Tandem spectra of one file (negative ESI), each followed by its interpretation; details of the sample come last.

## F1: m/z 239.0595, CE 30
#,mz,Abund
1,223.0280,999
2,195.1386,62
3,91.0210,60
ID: Ranked ion formulas (unconfirmed): C11H12ClN2O2- (52% of fragment height); C8H15O6S- (52% of fragment height). The first would be C11H13ClN2O2 as [M-H]-. Eluted at 706 s.

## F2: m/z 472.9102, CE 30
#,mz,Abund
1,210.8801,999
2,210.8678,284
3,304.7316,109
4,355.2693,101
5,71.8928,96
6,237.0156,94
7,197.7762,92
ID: Likely inorganic or metal-containing ion. The spectrum may be mixed. Eluted at 706 s.

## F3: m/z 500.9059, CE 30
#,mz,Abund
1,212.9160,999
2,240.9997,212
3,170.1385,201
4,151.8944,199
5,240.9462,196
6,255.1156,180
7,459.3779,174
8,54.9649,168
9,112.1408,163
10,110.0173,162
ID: Ranked ion formulas (unconfirmed): C16H10BrN2O8S2- (39% of fragment height). Eluted at 707 s.

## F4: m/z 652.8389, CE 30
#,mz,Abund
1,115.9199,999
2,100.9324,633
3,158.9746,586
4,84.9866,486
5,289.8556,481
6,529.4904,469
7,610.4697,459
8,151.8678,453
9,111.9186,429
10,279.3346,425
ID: Likely inorganic or metal-containing ion. Eluted at 707 s.

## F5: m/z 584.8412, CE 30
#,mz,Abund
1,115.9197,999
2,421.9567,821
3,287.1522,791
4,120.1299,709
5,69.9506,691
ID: Likely inorganic or metal-containing ion. The spectrum may be mixed. Eluted at 708 s.

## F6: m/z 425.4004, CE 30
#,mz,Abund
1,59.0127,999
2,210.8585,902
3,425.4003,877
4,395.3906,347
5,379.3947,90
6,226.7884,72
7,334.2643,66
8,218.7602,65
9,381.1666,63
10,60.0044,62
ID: Composition C27H53O3-; not identified further. Eluted at 710 s.

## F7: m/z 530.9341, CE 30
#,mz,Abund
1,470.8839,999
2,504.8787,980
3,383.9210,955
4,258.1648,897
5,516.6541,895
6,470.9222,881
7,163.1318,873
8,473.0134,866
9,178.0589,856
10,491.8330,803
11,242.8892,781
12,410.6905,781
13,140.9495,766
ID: Likely inorganic or metal-containing ion. Eluted at 710 s.

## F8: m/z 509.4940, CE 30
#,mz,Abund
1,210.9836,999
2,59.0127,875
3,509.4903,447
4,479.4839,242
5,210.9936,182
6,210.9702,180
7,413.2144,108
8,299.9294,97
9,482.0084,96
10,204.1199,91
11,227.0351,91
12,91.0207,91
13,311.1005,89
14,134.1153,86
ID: Tentative composition C33H65O3-. Eluted at 711 s.

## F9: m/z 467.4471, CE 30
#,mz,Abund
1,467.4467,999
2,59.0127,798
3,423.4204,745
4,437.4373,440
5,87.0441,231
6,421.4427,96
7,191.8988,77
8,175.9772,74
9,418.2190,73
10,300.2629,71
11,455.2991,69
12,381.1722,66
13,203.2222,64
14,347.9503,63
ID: Peaks explained: 423.4204 C28H55O2-, 87.0441 C4H7O2-. Composition C30H59O3-; not identified further. Eluted at 712 s.

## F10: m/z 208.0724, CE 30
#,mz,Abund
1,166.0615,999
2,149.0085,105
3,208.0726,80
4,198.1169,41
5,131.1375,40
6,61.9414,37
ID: Ranked ion formulas (unconfirmed): C9H10N3O3- (52% of fragment height). Neutral losses: C2H2O to 166.0615. Eluted at 713 s.

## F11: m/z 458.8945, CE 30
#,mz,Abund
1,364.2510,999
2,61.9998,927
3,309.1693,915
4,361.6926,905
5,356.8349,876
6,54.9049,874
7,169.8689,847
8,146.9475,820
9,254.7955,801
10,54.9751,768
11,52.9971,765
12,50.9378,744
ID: Likely inorganic or metal-containing ion. Eluted at 713 s.

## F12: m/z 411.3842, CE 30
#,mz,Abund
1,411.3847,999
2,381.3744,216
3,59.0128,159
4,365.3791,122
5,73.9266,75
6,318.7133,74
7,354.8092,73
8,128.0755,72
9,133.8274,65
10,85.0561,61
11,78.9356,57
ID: Peaks explained: 365.3791 C25H49O-, 59.0128 C2H3O2-. Tentative composition C26H51O3-. Eluted at 714 s.

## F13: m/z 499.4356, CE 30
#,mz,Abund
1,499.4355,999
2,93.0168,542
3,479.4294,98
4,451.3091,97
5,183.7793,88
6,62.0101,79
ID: Tentative composition C30H59O5-. This ion alone may not settle the call. Eluted at 715 s.

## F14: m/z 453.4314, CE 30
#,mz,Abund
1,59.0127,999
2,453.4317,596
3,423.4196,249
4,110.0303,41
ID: Fragments: 423.4196 C28H55O2-, 59.0127 C2H3O2-. Tentative composition C29H57O3-. Eluted at 716 s.

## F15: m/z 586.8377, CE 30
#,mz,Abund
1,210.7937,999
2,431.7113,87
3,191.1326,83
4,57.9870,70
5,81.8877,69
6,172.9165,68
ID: Likely inorganic or metal-containing ion. Eluted at 716 s.

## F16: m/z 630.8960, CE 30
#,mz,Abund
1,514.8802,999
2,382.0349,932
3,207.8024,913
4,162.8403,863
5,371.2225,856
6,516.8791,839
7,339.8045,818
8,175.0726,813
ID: Likely inorganic or metal-containing ion. Eluted at 717 s.

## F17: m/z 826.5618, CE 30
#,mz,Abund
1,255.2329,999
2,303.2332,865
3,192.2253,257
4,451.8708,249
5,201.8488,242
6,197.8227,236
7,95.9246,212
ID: Fragments: 303.2332 C20H31O2-, 255.2329 C16H31O2-. Probably PC 36:4, C44H80NO8P, as [M+HCOO]-. Eluted at 718 s.

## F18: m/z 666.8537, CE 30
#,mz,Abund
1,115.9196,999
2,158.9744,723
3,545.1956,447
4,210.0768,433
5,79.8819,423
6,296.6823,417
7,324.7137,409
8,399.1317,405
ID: Likely inorganic or metal-containing ion. Eluted at 718 s.

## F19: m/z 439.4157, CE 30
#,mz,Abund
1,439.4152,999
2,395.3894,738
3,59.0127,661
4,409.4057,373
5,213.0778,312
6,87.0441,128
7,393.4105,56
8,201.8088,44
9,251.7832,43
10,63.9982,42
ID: Fragments: 395.3894 C26H51O2-, 393.4105 C27H53O-, 87.0441 C4H7O2-. Composition C28H55O3-; not identified further. Eluted at 719 s.

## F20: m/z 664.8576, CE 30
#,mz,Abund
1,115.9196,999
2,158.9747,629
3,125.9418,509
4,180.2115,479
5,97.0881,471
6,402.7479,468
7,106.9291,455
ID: Likely inorganic or metal-containing ion. Eluted at 719 s.

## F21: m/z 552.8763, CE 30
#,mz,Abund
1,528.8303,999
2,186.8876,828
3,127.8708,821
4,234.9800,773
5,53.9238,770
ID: Likely inorganic or metal-containing ion. Eluted at 720 s.

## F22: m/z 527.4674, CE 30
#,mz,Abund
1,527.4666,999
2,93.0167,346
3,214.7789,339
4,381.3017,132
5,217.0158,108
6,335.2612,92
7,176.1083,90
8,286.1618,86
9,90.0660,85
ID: Tentative composition C32H63O5-. This ion alone may not settle the call. Eluted at 720 s.

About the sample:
Mass spectrometer: Thermo Q Exactive HF-X Orbitrap
Run type: pooled QC
Method: reversed phase C30, polarity switching
Run details: sample source: Plasma VLDL Fraction; sec fraction: QC Pool; chromatography: Reversed phase; Thermo Accucore C30 (150 x 2.1 mm, 2.6 µm); material: Blood (plasma)
Project: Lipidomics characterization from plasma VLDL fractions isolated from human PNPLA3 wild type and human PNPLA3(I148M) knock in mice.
